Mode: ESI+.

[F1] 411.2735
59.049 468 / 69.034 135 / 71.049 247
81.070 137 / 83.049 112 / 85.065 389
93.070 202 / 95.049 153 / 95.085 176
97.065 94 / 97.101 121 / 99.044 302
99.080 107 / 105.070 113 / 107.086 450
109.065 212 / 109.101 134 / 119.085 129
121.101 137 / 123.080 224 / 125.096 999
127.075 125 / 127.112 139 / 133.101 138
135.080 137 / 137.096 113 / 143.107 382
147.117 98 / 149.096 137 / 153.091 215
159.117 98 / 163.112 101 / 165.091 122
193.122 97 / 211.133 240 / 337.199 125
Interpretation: C23H39O6+; most likely C23H38O6 as [M+H]+. No structure assigned. Elutes at 269 s.
Peak formulas, by exact mass: 211.133 C12H19O3+ | 193.122 C12H17O2+ | 165.091 C10H13O2+ | 163.112 C11H15O+ | 159.117 C12H15+ | 153.091 C9H13O2+ | 149.096 C10H13O+ | 147.117 C11H15+ | 143.107 C8H15O2+ | 137.096 C9H13O+ | 135.080 C9H11O+ | 133.101 C10H13+ | 127.112 C8H15O+ | 127.075 C7H11O2+ | 125.096 C8H13O+ | 123.080 C8H11O+ | 121.101 C9H13+ | 119.085 C9H11+ | 109.101 C8H13+ | 109.065 C7H9O+ | 107.086 C8H11+ | 105.070 C8H9+ | 99.080 C6H11O+ | 99.044 C5H7O2+ | 97.101 C7H13+ | 97.065 C6H9O+ | 95.085 C7H11+ | 95.049 C6H7O+ | 93.070 C7H9+ | 85.065 C5H9O+ | 83.049 C5H7O+ | 81.070 C6H9+ | 71.049 C4H7O+ | 69.034 C4H5O+ | 59.049 C3H7O+

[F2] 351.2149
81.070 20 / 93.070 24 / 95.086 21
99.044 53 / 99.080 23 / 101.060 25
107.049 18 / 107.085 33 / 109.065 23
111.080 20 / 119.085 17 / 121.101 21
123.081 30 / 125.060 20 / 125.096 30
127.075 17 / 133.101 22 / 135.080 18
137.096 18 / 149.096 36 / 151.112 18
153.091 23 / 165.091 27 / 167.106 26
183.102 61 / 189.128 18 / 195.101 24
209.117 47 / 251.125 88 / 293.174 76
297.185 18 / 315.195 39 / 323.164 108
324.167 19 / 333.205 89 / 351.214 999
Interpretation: Mass differences fit H2O to 333.205, 2 H2O to 315.195. Fragments with one fitting formula: 153.091 C9H13O2+, 151.112 C10H15O+, 149.096 C10H13O+, 137.096 C9H13O+, 135.080 C9H11O+, 133.101 C10H13+, 127.075 C7H11O2+, 125.096 C8H13O+, 125.060 C7H9O2+, 123.081 C8H11O+, 121.101 C9H13+, 119.085 C9H11+, 111.080 C7H11O+, 109.065 C7H9O+, 107.085 C8H11+, 107.049 C7H7O+, 101.060 C5H9O2+, 99.080 C6H11O+, 99.044 C5H7O2+, 95.086 C7H11+, 93.070 C7H9+, 81.070 C6H9+. Formula: undetermined. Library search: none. Elutes at 264 s.

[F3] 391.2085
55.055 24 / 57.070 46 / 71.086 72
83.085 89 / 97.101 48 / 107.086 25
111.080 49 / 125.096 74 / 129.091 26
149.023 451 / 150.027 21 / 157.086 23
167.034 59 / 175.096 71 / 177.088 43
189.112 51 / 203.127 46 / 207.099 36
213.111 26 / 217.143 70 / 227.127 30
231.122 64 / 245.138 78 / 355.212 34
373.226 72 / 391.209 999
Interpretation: C20H32NaO6+; most likely C20H32O6 as [M+Na]+. No structure assigned. Elutes at 261 s.
Peak formulas, by exact mass: 391.209 precursor | 355.212 C19H31O6+ (CHNa lost) | 245.138 C12H21O5+ (C8H11NaO lost) | 231.122 C11H19O5+ (C9H13NaO lost) | 227.127 C12H19O4+ (C8H13NaO2 lost) | 217.143 C11H21O4+ (C9H11NaO2 lost) | 213.111 C11H17O4+ (C9H15NaO2 lost) | 207.099 C10H16NaO3+ (C10H16O3 lost) | 203.127 C10H19O4+ (C10H13NaO2 lost) | 189.112 C9H17O4+ | 177.088 C9H14NaO2+ | 175.096 C8H15O4+ | 167.034 C8H7O4+ | 157.086 C8H13O3+ | 149.023 C8H5O3+ | 129.091 C7H13O2+ | 125.096 C8H13O+ | 111.080 C7H11O+ | 107.086 C8H11+ | 97.101 C7H13+ | 83.085 C6H11+ | 71.086 C5H11+ | 57.070 C4H9+ | 55.055 C4H7+
Candidates for C20H32O6 [M+Na]+, with the chance of each: 1,12-dioxacyclodocosane-2,4,13,15-tetrone, O=C1CCCCCCCOC(=O)CC(=O)CCCCCCCOC(=O)C1 0.05 | OC1C(C2COC(C3CCCCC3)O2)OC2OC(C3CCCCC3)OC21 0.04 | O=C1CCCCC2(CCCC1)OOC1(CCCCC(=O)CCCC1)OO2 0.03 | not listed 0.88

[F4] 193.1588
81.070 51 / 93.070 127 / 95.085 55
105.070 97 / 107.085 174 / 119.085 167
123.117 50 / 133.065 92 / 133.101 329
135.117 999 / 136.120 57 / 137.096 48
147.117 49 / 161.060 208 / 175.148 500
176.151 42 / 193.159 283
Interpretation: C13H21O+; most likely C13H20O as [M+H]+. No structure assigned. Elutes at 258 s.
Peak formulas, by exact mass: 193.159 precursor | 175.148 C13H19+ (H2O lost) | 147.117 C11H15+ (C2H6O lost) | 137.096 C9H13O+ (C4H8 lost) | 135.117 C10H15+ (C3H6O lost) | 133.101 C10H13+ (C3H8O lost) | 123.117 C9H15+ (C4H6O lost) | 119.085 C9H11+ (C4H10O lost) | 107.085 C8H11+ (C5H10O lost) | 105.070 C8H9+ (C5H12O lost) | 95.085 C7H11+ (C6H10O lost) | 93.070 C7H9+ (C6H12O lost) | 81.070 C6H9+ (C7H12O lost)
Candidates for C13H20O [M+H]+, with the chance of each: Ionone, CC(=O)C=CC1C(C)=CCCC1(C)C 0.05 | 1-(3-methyl-6-prop-1-en-2-ylcyclohex-2-en-1-yl)propan-2-one, C=C(C)C1CCC(C)=CC1CC(C)=O 0.05 | pseudoionone, CC(=O)C=CC=C(C)CCC=C(C)C 0.04 | not listed 0.86

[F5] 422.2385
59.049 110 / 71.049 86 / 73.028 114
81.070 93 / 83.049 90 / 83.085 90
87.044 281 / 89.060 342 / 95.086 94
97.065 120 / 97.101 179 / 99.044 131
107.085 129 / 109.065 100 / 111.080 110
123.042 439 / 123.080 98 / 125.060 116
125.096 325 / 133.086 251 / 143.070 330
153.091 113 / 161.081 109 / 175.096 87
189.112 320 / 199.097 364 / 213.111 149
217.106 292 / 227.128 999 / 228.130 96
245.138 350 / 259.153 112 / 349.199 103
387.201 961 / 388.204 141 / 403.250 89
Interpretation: Best ion formula, uncertain: C19H36NO9+. Elutes at 262 s.
Peak formulas, by exact mass: 387.201 C19H31O8+ (H2O + NH3 lost) | 259.153 C13H23O5+ (C6H13NO4 lost) | 245.138 C12H21O5+ (C7H15NO4 lost) | 227.128 C12H19O4+ (C7H17NO5 lost) | 217.106 C10H17O5+ | 213.111 C11H17O4+ | 199.097 C10H15O4+ | 189.112 C9H17O4+ | 175.096 C8H15O4+ | 161.081 C7H13O4+ | 153.091 C9H13O2+ | 143.070 C7H11O3+ | 133.086 C6H13O3+ | 125.096 C8H13O+ | 125.060 C7H9O2+ | 123.080 C8H11O+ | 111.080 C7H11O+ | 109.065 C7H9O+ | 107.085 C8H11+ | 99.044 C5H7O2+ | 97.101 C7H13+ | 97.065 C6H9O+ | 95.086 C7H11+ | 89.060 C4H9O2+ | 87.044 C4H7O2+ | 83.085 C6H11+ | 83.049 C5H7O+ | 81.070 C6H9+ | 73.028 C3H5O2+ | 71.049 C4H7O+ | 59.049 C3H7O+

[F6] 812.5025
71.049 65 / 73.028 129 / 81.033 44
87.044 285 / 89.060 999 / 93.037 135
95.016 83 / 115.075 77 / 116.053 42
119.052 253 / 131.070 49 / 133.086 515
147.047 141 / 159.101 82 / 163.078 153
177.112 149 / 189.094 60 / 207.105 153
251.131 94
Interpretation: Fragments with one fitting formula: 159.101 C8H15O3+, 133.086 C6H13O3+, 115.075 C6H11O2+, 89.060 C4H9O2+, 87.044 C4H7O2+, 73.028 C3H5O2+, 71.049 C4H7O+. Formula: undetermined. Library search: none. Elutes at 260 s.

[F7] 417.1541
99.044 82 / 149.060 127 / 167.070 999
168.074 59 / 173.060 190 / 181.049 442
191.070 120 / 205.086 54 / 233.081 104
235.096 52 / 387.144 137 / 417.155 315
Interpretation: Tentatively Ciwujiatone, COc1cc(C(=O)C2COC(c3cc(OC)c(O)c(OC)c3)C2CO)cc(OC)c1O (C22H26O9, [M+H-H2O]+). Class: Furanoid lignans. Elutes at 266 s.
Peak formulas, by exact mass: 417.155 precursor | 387.144 C21H23O7+ (CH2O lost) | 235.096 C13H15O4+ (C9H10O4 lost) | 233.081 C13H13O4+ (C9H12O4 lost) | 205.086 C12H13O3+ | 191.070 C11H11O3+ | 181.049 C9H9O4+ | 173.060 C11H9O2+ | 167.070 C9H11O3+ | 149.060 C9H9O2+ | 99.044 C5H7O2+
Candidates for C22H26O9 [M+H-H2O]+, with the chance of each: Ciwujiatone, COc1cc(C(=O)C2COC(c3cc(OC)c(O)c(OC)c3)C2CO)cc(OC)c1O 0.57 | COc1cc(C2OCC3C2COC3(O)c2cc(OC)c(O)c(OC)c2)cc(OC)c1O (in silico) 0.03 | not listed 0.40

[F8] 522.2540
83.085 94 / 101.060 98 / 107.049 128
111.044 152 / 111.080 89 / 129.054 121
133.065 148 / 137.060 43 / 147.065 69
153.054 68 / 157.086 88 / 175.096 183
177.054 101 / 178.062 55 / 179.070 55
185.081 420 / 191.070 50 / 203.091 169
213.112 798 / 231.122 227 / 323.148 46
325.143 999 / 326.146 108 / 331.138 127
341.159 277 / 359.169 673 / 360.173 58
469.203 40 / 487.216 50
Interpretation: Best ion formula, uncertain: C23H40NO12+. Elutes at 268 s.
Peak formulas, by exact mass: 487.216 C23H35O11+ (H2O + NH3 lost) | 359.169 C17H27O8+ (C6H13NO4 lost) | 341.159 C17H25O7+ (C6H15NO5 lost) | 331.138 C15H23O8+ (C8H17NO4 lost) | 231.122 C11H19O5+ | 213.112 C11H17O4+ | 203.091 C9H15O5+ | 191.070 C11H11O3+ | 185.081 C9H13O4+ | 179.070 C10H11O3+ | 177.054 C10H9O3+ | 175.096 C8H15O4+ | 157.086 C8H13O3+ | 153.054 C8H9O3+ | 147.065 C6H11O4+ | 137.060 C8H9O2+ | 133.065 C9H9O+ | 129.054 C6H9O3+ | 111.080 C7H11O+ | 111.044 C6H7O2+ | 107.049 C7H7O+ | 101.060 C5H9O2+ | 83.085 C6H11+

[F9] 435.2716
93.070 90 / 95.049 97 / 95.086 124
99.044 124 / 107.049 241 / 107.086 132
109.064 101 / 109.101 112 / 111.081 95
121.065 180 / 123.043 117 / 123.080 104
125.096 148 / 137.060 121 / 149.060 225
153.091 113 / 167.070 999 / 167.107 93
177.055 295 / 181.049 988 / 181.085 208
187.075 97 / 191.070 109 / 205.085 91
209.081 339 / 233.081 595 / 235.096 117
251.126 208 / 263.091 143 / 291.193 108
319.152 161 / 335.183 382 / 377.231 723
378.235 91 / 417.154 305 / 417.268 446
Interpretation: Fragments with one fitting formula: 167.107 C10H15O2+, 167.070 C9H11O3+, 153.091 C9H13O2+, 137.060 C8H9O2+, 125.096 C8H13O+, 123.080 C8H11O+, 121.065 C8H9O+, 111.081 C7H11O+, 109.101 C8H13+, 109.064 C7H9O+, 107.086 C8H11+, 107.049 C7H7O+, 99.044 C5H7O2+, 95.086 C7H11+, 95.049 C6H7O+, 93.070 C7H9+. Candidate ion formulas, none certain: C23H40NaO6+, score 0.10. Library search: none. Elutes at 267 s.

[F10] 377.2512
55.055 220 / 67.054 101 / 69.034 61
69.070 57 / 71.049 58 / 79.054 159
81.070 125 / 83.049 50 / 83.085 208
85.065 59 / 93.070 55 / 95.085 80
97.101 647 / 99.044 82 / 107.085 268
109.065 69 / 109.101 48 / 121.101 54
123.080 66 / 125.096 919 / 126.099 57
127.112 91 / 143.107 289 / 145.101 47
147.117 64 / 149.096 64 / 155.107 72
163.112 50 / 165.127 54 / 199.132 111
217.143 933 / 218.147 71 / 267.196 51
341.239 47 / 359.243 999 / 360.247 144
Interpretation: Fragments with one fitting formula: 165.127 C11H17O+, 163.112 C11H15O+, 155.107 C9H15O2+, 149.096 C10H13O+, 147.117 C11H15+, 143.107 C8H15O2+, 127.112 C8H15O+, 125.096 C8H13O+, 123.080 C8H11O+, 121.101 C9H13+, 109.065 C7H9O+, 107.085 C8H11+, 99.044 C5H7O2+, 97.101 C7H13+, 95.085 C7H11+, 93.070 C7H9+, 85.065 C5H9O+, 83.085 C6H11+, 81.070 C6H9+, 79.054 C6H7+, 71.049 C4H7O+, 69.070 C5H9+, 69.034 C4H5O+, 67.054 C5H7+, 55.055 C4H7+. Formula: undetermined. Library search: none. Elutes at 266 s.

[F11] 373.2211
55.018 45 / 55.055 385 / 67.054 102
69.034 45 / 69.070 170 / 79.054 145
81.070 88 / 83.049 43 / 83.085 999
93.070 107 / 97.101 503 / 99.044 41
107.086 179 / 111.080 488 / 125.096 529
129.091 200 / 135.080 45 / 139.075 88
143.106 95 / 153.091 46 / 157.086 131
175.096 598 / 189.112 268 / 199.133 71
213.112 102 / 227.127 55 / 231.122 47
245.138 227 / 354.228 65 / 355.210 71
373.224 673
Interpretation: Best ion formula, uncertain: C19H33O7+. Elutes at 262 s.
Peak formulas, by exact mass: 373.224 precursor | 245.138 C12H21O5+ (C7H12O2 lost) | 231.122 C11H19O5+ (C8H14O2 lost) | 227.127 C12H19O4+ (C7H14O3 lost) | 213.112 C11H17O4+ (C8H16O3 lost) | 199.133 C11H19O3+ (C8H14O4 lost) | 189.112 C9H17O4+ (C10H16O3 lost) | 175.096 C8H15O4+ (C11H18O3 lost) | 157.086 C8H13O3+ | 153.091 C9H13O2+ | 143.106 C8H15O2+ | 139.075 C8H11O2+ | 135.080 C9H11O+ | 129.091 C7H13O2+ | 125.096 C8H13O+ | 111.080 C7H11O+ | 107.086 C8H11+ | 99.044 C5H7O2+ | 97.101 C7H13+ | 93.070 C7H9+ | 83.085 C6H11+ | 83.049 C5H7O+ | 81.070 C6H9+ | 79.054 C6H7+ | 69.070 C5H9+ | 69.034 C4H5O+ | 67.054 C5H7+ | 55.055 C4H7+ | 55.018 C3H3O+

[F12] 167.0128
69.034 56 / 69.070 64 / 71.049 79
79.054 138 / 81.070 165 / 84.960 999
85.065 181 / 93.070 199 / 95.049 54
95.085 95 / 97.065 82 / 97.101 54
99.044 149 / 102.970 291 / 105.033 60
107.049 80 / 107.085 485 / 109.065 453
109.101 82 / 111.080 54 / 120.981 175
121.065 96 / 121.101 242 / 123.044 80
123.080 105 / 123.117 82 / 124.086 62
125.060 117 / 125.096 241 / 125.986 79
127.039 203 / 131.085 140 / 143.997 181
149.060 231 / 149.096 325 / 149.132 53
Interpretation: Likely inorganic or metal-containing ion. This scan alone may not settle the call. Elutes at 259 s.

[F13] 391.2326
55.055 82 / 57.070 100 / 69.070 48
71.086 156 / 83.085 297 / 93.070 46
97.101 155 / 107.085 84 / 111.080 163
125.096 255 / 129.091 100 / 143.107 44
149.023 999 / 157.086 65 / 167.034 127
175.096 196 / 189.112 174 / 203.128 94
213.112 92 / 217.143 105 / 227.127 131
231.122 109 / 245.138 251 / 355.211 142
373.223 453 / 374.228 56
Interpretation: Best ion formula, uncertain: C19H35O8+. Elutes at 264 s.
Peak formulas, by exact mass: 373.223 C19H33O7+ (H2O lost) | 355.211 C19H31O6+ (2 H2O lost) | 245.138 C12H21O5+ (C7H14O3 lost) | 231.122 C11H19O5+ (C8H16O3 lost) | 227.127 C12H19O4+ (C7H16O4 lost) | 217.143 C11H21O4+ (C8H14O4 lost) | 213.112 C11H17O4+ (C8H18O4 lost) | 203.128 C10H19O4+ (C9H16O4 lost) | 189.112 C9H17O4+ | 175.096 C8H15O4+ | 167.034 C8H7O4+ | 157.086 C8H13O3+ | 149.023 C8H5O3+ | 143.107 C8H15O2+ | 129.091 C7H13O2+ | 125.096 C8H13O+ | 111.080 C7H11O+ | 107.085 C8H11+ | 97.101 C7H13+ | 93.070 C7H9+ | 83.085 C6H11+ | 71.086 C5H11+ | 69.070 C5H9+ | 57.070 C4H9+ | 55.055 C4H7+

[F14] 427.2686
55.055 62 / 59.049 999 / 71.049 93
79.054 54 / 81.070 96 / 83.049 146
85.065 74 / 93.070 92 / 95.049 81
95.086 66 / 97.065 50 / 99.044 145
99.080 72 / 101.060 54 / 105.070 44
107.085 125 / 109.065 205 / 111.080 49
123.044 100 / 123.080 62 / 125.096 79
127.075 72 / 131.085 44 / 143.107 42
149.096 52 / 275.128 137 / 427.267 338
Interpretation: Candidate ion formulas, none certain: C23H39O7+, score 0.84. If C23H39O7+: main product ions: 149.096 C10H13O+, 143.107 C8H15O2+, 131.085 C10H11+, 127.075 C7H11O2+, 125.096 C8H13O+, 123.080 C8H11O+, 123.044 C7H7O2+, 111.080 C7H11O+, 109.065 C7H9O+, 107.085 C8H11+, 105.070 C8H9+, 101.060 C5H9O2+, 99.080 C6H11O+, 99.044 C5H7O2+, 97.065 C6H9O+, 95.086 C7H11+, 95.049 C6H7O+, 93.070 C7H9+, 85.065 C5H9O+, 83.049 C5H7O+, 81.070 C6H9+, 79.054 C6H7+, 71.049 C4H7O+, 59.049 C3H7O+, 55.055 C4H7+. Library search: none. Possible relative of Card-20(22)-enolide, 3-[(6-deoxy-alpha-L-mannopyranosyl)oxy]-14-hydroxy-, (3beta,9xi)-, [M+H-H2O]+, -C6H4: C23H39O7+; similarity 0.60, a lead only. Elutes at 267 s.

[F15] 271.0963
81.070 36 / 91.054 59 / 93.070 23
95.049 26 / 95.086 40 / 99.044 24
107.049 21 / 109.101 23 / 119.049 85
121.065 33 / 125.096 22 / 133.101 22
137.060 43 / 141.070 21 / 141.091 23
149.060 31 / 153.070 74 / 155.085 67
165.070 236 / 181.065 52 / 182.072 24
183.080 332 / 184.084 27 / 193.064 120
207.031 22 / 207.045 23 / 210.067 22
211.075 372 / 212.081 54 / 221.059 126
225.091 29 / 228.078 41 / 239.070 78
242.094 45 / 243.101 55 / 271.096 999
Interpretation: [M+H]+ of C16H14O4; a weak lead is COc1cc(C=Cc2ccc(O)c(C=O)c2)ccc1O or something close to it. Class: Stilbenes. Elutes at 267 s.
Peak formulas, by exact mass: 271.096 precursor | 243.101 C15H15O3+ (CO lost) | 242.094 C15H14O3+• | 239.070 C15H11O3+ (CH4O lost) | 228.078 C14H12O3+• | 225.091 C15H13O2+ (CH2O2 lost) | 221.059 C15H9O2+ (CH6O2 lost) | 211.075 C14H11O2+ (C2H4O2 lost) | 193.064 C14H9O+ (C2H6O3 lost) | 183.080 C13H11O+ (C3H4O3 lost) | 181.065 C13H9O+ (C3H6O3 lost) | 165.070 C13H9+ (C3H6O4 lost) | 155.085 C12H11+ (C4H4O4 lost) | 153.070 C12H9+ (C4H6O4 lost) | 149.060 C9H9O2+ (C7H6O2 lost) | 141.070 C11H9+ (C5H6O4 lost) | 137.060 C8H9O2+ (C8H6O2 lost) | 121.065 C8H9O+ (C8H6O3 lost) | 119.049 C8H7O+ (C8H8O3 lost) | 107.049 C7H7O+ (C9H8O3 lost) | 99.044 C5H7O2+ (C11H8O2 lost) | 95.049 C6H7O+ (C10H8O3 lost) | 93.070 C7H9+ (C9H6O4 lost) | 91.054 C7H7+ (C9H8O4 lost) | 81.070 C6H9+ (C10H6O4 lost)
Candidates for C16H14O4 [M+H]+, with the chance of each: COc1cc(C=Cc2ccc(O)c(C=O)c2)ccc1O 0.12 | COc1cc(C=Cc2ccc(O)cc2)cc(C=O)c1O (in silico) 0.05 | not listed 0.83

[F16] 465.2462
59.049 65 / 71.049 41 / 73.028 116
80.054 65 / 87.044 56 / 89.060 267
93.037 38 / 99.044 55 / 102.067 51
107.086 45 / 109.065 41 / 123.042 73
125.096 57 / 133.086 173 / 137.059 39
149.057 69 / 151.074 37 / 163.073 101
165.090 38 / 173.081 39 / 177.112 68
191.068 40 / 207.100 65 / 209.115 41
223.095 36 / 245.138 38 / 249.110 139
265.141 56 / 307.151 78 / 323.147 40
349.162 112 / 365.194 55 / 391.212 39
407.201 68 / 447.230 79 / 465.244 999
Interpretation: Best ion formula, uncertain: C23H38NaO8+. Elutes at 265 s.
Peak formulas, by exact mass: 465.244 precursor | 391.212 C22H31O6+ (CH7NaO2 lost) | 365.194 C18H30NaO6+ (C5H8O2 lost) | 349.162 C17H26NaO6+ (C6H12O2 lost) | 323.147 C15H24NaO6+ (C8H14O2 lost) | 307.151 C15H24NaO5+ (C8H14O3 lost) | 265.141 C13H22NaO4+ | 249.110 C12H18NaO4+ | 245.138 C12H21O5+ | 223.095 C10H16NaO4+ | 209.115 C10H18NaO3+ | 207.100 C10H16NaO3+ | 191.068 C9H12NaO3+ | 177.112 C8H17O4+ | 173.081 C8H13O4+ | 163.073 C8H12NaO2+ | 149.057 C7H10NaO2+ | 137.059 C8H9O2+ | 133.086 C6H13O3+ | 125.096 C8H13O+ | 123.042 C5H8NaO2+ | 109.065 C7H9O+ | 107.086 C8H11+ | 99.044 C5H7O2+ | 89.060 C4H9O2+ | 87.044 C4H7O2+ | 73.028 C3H5O2+ | 71.049 C4H7O+ | 59.049 C3H7O+

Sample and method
Source given for the study: built environment
MS platform: Q Exactive
Study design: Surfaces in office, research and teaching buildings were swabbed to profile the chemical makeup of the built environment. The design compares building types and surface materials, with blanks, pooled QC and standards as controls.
Material: metal surface swab
Surface location: MensRestroom_DoorHandle
Method: C18 positive ESI Q Exactive Plus
Setting: research building
Extract: 50% ethanol
Project: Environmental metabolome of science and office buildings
